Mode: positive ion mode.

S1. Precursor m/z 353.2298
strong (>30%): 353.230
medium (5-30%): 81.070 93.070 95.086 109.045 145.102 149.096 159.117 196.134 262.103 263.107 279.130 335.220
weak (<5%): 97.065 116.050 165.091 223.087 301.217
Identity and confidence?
Neutral losses: H2O to 335.220. Low-mass fragments fit 159.117 C12H15+, 149.096 C10H13O+, 145.102 C11H13+, 116.050 C8H6N+, 97.065 C6H9O+, 95.086 C7H11+, 93.070 C7H9+, 81.070 C6H9+. No confident formula. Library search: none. Elutes at 4.4 min.

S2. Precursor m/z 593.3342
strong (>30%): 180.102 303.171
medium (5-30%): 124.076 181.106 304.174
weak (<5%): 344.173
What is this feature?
[M+H]+ of C33H44N4O6; best candidate, uncertain: Urobilinogen, CCC1=C(C)C(Cc2[nH]c(Cc3[nH]c(CC4NC(=O)C(C)=C4CC)c(C)c3CCC(=O)O)c(CCC(=O)O)c2C)NC1=O. Likely class: Tetrapyrroles and derivatives. Elutes at 4.5 min.
Chance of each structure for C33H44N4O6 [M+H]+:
Urobilinogen, CCC1=C(C)C(Cc2[nH]c(Cc3[nH]c(CC4NC(=O)C(C)=C4CC)c(C)c3CCC(=O)O)c(CCC(=O)O)c2C)NC1=O 0.65
CCC1=C(C)C(Cc2[nH]c(Cc3[nH]c(CC4NC(=O)C(CC)=C4C)c(C)c3CCC(=O)O)c(CCC(=O)O)c2C)NC1=O 0.06
other 0.29
Peak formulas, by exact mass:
124.076: C7H10NO+
180.102: C10H14NO2+
303.171: C17H23N2O3+

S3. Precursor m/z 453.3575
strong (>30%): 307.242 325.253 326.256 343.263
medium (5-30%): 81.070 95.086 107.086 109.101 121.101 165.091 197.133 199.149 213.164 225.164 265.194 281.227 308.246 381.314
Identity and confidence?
Composition C27H49O5+; not identified further. Some main peaks are unassigned, so the spectrum may be mixed. Elutes at 4.4 min.

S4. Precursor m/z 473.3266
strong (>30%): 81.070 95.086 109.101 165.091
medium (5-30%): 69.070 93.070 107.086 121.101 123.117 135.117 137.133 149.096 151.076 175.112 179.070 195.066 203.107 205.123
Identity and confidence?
Likely formula C27H46O5 ([M+Na]+, ion C27H46NaO5+). Elutes at 4.5 min.
Peak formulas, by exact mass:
69.070: C5H9+
81.070: C6H9+
93.070: C7H9+
95.086: C7H11+
107.086: C8H11+
109.101: C8H13+
121.101: C9H13+
123.117: C9H15+
135.117: C10H15+
137.133: C10H17+
149.096: C10H13O+
151.076: C9H11O2+
165.091: C10H13O2+
175.112: C12H15O+
179.070: C10H11O3+
195.066: C10H11O4+
203.107: C13H15O2+
205.123: C13H17O2+

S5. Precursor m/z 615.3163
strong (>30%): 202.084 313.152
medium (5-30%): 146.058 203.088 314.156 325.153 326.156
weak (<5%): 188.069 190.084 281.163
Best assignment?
Likely Urobilinogen, CCC1=C(C)C(Cc2[nH]c(Cc3[nH]c(CC4NC(=O)C(C)=C4CC)c(C)c3CCC(=O)O)c(CCC(=O)O)c2C)NC1=O (C33H44N4O6, [M+Na]+). Likely class: Tetrapyrroles and derivatives. Elutes at 4.5 min.
Chance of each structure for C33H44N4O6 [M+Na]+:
Urobilinogen, CCC1=C(C)C(Cc2[nH]c(Cc3[nH]c(CC4NC(=O)C(C)=C4CC)c(C)c3CCC(=O)O)c(CCC(=O)O)c2C)NC1=O 0.73
CCC1=C(C)C(Cc2[nH]c(Cc3[nH]c(CC4NC(=O)C(CC)=C4C)c(C)c3CCC(=O)O)c(CCC(=O)O)c2C)NC1=O 0.08
other 0.19
Peak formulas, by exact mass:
146.058: C7H9NNaO+
202.084: C10H13NNaO2+
313.152: C16H22N2NaO3+
325.153: C17H22N2NaO3+

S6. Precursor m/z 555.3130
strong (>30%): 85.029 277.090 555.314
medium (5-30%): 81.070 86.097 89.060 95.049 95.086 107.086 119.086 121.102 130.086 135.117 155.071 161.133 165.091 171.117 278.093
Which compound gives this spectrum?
Low-mass fragments fit 171.117 C13H15+, 161.133 C12H17+, 155.071 C8H11O3+, 135.117 C10H15+, 130.086 C6H12NO2+, 121.102 C9H13+, 119.086 C9H11+, 107.086 C8H11+, 95.086 C7H11+, 95.049 C6H7O+, 89.060 C4H9O2+, 86.097 C5H12N+, 85.029 C4H5O2+, 81.070 C6H9+. No confident formula. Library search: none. Elutes at 4.2 min.

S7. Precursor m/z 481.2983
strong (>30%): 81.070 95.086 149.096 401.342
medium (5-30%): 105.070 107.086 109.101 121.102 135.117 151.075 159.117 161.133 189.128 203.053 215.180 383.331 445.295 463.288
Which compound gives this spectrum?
Composition C27H45O5S+; not identified further. Likely class: Steroids and steroid derivatives. A better scan would help confirm this. Elutes at 4.6 min.
Peak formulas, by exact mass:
81.070: C6H9+
95.086: C7H11+
105.070: C8H9+
107.086: C8H11+
109.101: C8H13+
121.102: C9H13+
135.117: C10H15+
149.096: C10H13O+
151.075: C9H11O2+
159.117: C12H15+
161.133: C12H17+
189.128: C13H17O+
203.053: C12H11OS+
215.180: C16H23+
383.331: C27H43O+ (H2O4S lost)
401.342: C27H45O2+ (SO3 lost)
445.295: C27H41O5+ (H4S lost)
463.288: C27H43O4S+ (H2O lost)

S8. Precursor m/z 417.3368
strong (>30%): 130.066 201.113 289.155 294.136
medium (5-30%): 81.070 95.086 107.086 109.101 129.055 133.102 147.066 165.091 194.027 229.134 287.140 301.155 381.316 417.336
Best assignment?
Composition C27H45O3+; not identified further. Some main peaks are unassigned, so the spectrum may be mixed. Elutes at 4.6 min.

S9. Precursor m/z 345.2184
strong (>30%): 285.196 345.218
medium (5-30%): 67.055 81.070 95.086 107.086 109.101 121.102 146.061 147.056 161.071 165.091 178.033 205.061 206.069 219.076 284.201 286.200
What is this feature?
Likely formula C20H28N2O3 ([M+H]+, ion C20H29N2O3+). Elutes at 4.4 min.
Peak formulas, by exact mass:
67.055: C5H7+
81.070: C6H9+
95.086: C7H11+
107.086: C8H11+
109.101: C8H13+
121.102: C9H13+
146.061: C9H8NO+ (C11H21NO2 lost)
147.056: C8H7N2O+ (C12H22O2 lost)
161.071: C9H9N2O+ (C11H20O2 lost)
165.091: C10H13O2+ (C10H16N2O lost)
205.061: C10H9N2O3+ (C10H20 lost)
206.069: C10H10N2O3+•
219.076: C11H11N2O3+ (C9H18 lost)
284.201: C19H26NO+ (CH3NO2 lost)
285.196: C18H25N2O+ (C2H4O2 lost)
345.218: C20H29N2O3+ (precursor)

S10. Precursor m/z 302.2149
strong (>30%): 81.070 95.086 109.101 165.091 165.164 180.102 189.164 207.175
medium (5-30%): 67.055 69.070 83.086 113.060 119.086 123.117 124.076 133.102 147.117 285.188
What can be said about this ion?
Best ion formula, uncertain: C16H32NO2S+. A better scan would help confirm this. Elutes at 4.3 min.
Peak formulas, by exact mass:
67.055: C5H7+
69.070: C5H9+
81.070: C6H9+
83.086: C6H11+
95.086: C7H11+
109.101: C8H13+ (C8H19NO2S lost)
113.060: C6H9O2+ (C10H23NS lost)
119.086: C9H11+ (C7H21NO2S lost)
123.117: C9H15+ (C7H17NO2S lost)
124.076: C7H10NO+ (C9H22OS lost)
133.102: C10H13+ (C6H19NO2S lost)
147.117: C11H15+ (C5H17NO2S lost)
165.091: C10H13O2+ (C6H19NS lost)
165.164: C12H21+ (C4H11NO2S lost)
189.164: C14H21+ (C2H11NO2S lost)
207.175: C14H23O+ (C2H9NOS lost)
285.188: C16H29O2S+ (NH3 lost)

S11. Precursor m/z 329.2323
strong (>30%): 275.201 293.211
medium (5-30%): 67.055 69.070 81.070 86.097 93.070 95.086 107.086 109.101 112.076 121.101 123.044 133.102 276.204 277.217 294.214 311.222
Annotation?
Neutral losses: H2O to 311.222, 2 H2O to 293.211, 3 H2O to 275.201. Low-mass fragments fit 123.044 C7H7O2+, 121.101 C9H13+, 112.076 C6H10NO+, 109.101 C8H13+, 107.086 C8H11+, 95.086 C7H11+, 93.070 C7H9+, 86.097 C5H12N+, 81.070 C6H9+, 69.070 C5H9+, 67.055 C5H7+. Often a marker: 86.097 (leucine or isoleucine immonium); isomers are possible. No confident formula. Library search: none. Elutes at 4.5 min.

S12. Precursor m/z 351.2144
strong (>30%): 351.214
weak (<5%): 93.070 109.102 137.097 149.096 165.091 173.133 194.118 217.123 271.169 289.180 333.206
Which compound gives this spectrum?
Best ion formula, uncertain: C18H32NaO5+. This ion alone may not settle the call. Elutes at 4.5 min.

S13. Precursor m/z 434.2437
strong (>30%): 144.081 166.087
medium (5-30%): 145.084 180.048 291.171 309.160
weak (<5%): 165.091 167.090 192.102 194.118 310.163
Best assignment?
Low-mass fragments fit 144.081 C10H10N+. Formula candidates: C26H32N3O3+, score 0.42. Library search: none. Elutes at 4.3 min.

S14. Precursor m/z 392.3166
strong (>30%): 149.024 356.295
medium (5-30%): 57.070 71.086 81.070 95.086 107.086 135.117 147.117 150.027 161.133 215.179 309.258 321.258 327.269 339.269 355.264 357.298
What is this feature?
Likely formula C24H41NO3 ([M+H]+, ion C24H42NO3+). Likely class: Steroids and steroid derivatives. Elutes at 4.5 min.
Chance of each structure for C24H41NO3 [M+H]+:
CC(CCC(N)=O)C1CCC2C3CCC4CC(O)CCC4(C)C3CC(O)C12C 0.27
CC(CCC(N)=O)C1CCC2C3C(O)CC4CC(O)CCC4(C)C3CCC12C 0.07
other 0.66
Peak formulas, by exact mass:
57.070: C4H9+
71.086: C5H11+
81.070: C6H9+
95.086: C7H11+
107.086: C8H11+
135.117: C10H15+
147.117: C11H15+
149.024: C8H5O3+
161.133: C12H17+
215.179: C16H23+ (C8H19NO3 lost)
309.258: C23H33+ (CH9NO3 lost)
321.258: C24H33+ (H9NO3 lost)
327.269: C23H35O+ (CH7NO2 lost)
339.269: C24H35O+ (2 H2O + NH3 lost)
356.295: C24H38NO+ (2 H2O lost)

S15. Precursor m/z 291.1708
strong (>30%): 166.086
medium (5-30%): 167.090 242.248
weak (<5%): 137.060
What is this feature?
Best ion formula, uncertain: C16H23N2O3+. Likely class: Benzene and substituted derivatives. Elutes at 4.2 min.
Peak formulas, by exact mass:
166.086: C9H12NO2+ (C7H11NO lost)

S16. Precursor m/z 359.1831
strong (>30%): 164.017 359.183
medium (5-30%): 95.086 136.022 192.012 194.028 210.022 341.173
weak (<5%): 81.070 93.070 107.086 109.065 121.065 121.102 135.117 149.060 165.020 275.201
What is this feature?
Best ion formula, uncertain: C19H28NaO5+. A better scan would help confirm this. Elutes at 4.3 min.

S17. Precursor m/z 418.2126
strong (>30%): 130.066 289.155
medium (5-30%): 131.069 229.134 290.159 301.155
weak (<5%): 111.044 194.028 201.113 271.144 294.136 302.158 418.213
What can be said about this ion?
Likely formula C25H27N3O3 ([M+H]+, ion C25H28N3O3+). Elutes at 4.5 min.
Peak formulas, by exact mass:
130.066: C9H8N+
229.134: C14H17N2O+ (C11H11NO2 lost)
289.155: C16H21N2O3+ (C9H7N lost)
301.155: C17H21N2O3+ (C8H7N lost)
418.213: C25H28N3O3+ (precursor)

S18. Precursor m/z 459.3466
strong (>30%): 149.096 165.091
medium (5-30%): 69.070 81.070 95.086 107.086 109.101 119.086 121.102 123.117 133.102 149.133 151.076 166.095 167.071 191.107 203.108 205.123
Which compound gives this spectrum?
Likely formula C29H46O4 ([M+H]+, ion C29H47O4+). Likely class: Prenol lipids. Elutes at 4.6 min.
Chance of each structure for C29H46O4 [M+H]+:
CC(=CCCC(C)CCCC(C)CCCC1(C)CCc2c(C)c(O)c(C)c(C)c2O1)C(=O)O (in silico) 0.13
Cc1c(C)c2c(c(C=O)c1O)CCC(C)(C(=O)CCC(C)CCCC(C)CCCC(C)C)O2 0.04
other 0.83
Peak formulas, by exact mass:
69.070: C5H9+
81.070: C6H9+
95.086: C7H11+
107.086: C8H11+
109.101: C8H13+
119.086: C9H11+
121.102: C9H13+
123.117: C9H15+
133.102: C10H13+
149.096: C10H13O+
149.133: C11H17+
151.076: C9H11O2+
165.091: C10H13O2+
167.071: C9H11O3+
191.107: C12H15O2+
203.108: C13H15O2+
205.123: C13H17O2+

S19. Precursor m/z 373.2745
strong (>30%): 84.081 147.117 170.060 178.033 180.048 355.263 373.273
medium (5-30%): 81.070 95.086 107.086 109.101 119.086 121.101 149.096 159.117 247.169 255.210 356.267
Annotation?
Neutral losses: H2O to 355.263. Low-mass fragments fit 159.117 C12H15+, 149.096 C10H13O+, 147.117 C11H15+, 121.101 C9H13+, 119.086 C9H11+, 109.101 C8H13+, 107.086 C8H11+, 95.086 C7H11+, 84.081 C5H10N+, 81.070 C6H9+. Often a marker: 84.081 (lysine or pipecolate immonium); isomers are possible. No confident formula. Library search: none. Elutes at 4.2 min.

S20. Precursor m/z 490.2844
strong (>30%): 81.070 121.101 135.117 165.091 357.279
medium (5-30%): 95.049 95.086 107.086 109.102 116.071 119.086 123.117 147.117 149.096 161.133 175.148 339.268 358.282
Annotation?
Best ion formula, uncertain: C24H44NO7S+. Elutes at 4.3 min.
Peak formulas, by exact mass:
81.070: C6H9+
95.049: C6H7O+
95.086: C7H11+
107.086: C8H11+
109.102: C8H13+
119.086: C9H11+
121.101: C9H13+
123.117: C9H15+
135.117: C10H15+
147.117: C11H15+
149.096: C10H13O+
161.133: C12H17+
165.091: C10H13O2+
175.148: C13H19+

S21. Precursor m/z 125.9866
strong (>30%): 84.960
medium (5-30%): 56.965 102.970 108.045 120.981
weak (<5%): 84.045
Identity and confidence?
Reads as calcium adduct ion (CaC3H4NO2+). Elutes at 4.2 min.

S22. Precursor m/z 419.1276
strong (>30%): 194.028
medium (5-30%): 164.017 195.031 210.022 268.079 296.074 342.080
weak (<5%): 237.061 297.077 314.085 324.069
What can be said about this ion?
Best ion formula, uncertain: C20H23N2O6S+. Elutes at 4.4 min.
Peak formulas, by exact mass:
164.017: C8H6NOS+
194.028: C9H8NO2S+
210.022: C9H8NO3S+
268.079: C16H14NOS+ (C4H9NO5 lost)
296.074: C17H14NO2S+ (C3H9NO4 lost)
314.085: C17H16NO3S+ (C3H7NO3 lost)
342.080: C18H16NO4S+ (C2H7NO2 lost)

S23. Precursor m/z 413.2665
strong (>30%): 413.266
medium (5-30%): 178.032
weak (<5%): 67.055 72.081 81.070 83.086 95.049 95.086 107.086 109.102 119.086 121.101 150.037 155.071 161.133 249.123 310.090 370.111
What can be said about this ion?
Best ion formula, uncertain: C24H38NaO4+. A better scan would help confirm this. Elutes at 4.5 min.

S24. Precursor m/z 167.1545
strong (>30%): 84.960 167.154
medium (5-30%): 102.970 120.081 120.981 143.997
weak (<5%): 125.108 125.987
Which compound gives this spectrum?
Best ion formula, uncertain: C10H19N2+. The call may need more than this one scan. Some main peaks are unassigned, so the spectrum may be mixed. Elutes at 4.4 min.

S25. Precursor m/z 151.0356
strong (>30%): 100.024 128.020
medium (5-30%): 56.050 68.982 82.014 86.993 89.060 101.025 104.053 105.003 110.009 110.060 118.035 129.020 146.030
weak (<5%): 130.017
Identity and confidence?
Reads as magnesium adduct ion (MgC5H7N2O2+). Elutes at 4.3 min.

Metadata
Sample origin: Homo sapiens
Instrument: Q Exactive
Study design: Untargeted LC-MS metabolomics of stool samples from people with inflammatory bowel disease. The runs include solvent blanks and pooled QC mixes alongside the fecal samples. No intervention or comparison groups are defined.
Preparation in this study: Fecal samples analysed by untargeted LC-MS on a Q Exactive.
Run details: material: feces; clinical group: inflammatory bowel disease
Study: IBD Stool Samples Metabolomics
